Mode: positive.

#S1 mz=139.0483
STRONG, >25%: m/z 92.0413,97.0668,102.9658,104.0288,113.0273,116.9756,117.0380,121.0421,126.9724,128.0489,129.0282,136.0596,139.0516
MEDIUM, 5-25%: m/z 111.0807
Tentative composition C6H7N2O2+. A better scan would help confirm this. Some main peaks are unassigned, so the spectrum may be mixed. RT 118 s.

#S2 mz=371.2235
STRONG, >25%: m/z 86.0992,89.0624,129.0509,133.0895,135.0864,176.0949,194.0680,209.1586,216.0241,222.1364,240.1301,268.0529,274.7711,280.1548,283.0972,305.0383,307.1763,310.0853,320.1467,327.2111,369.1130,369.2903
Tentative composition C16H35O9+. A better scan would help confirm this. Some main peaks are unassigned, so the spectrum may be mixed. RT 128 s.

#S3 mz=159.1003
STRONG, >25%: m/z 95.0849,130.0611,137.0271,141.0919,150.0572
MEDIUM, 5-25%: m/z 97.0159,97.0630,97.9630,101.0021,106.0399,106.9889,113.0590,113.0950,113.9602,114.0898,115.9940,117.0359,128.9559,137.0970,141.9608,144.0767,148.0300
Tentative composition C8H15O3+. RT 114 s.

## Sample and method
Organism or sample type: Homo sapiens
MS platform: maXis
Sample metadata: method: maXis Impact, ESI positive; time: 4 months after first collection (Time2); material: hand skin swab; extract: ethanol-water (1:1)
Project: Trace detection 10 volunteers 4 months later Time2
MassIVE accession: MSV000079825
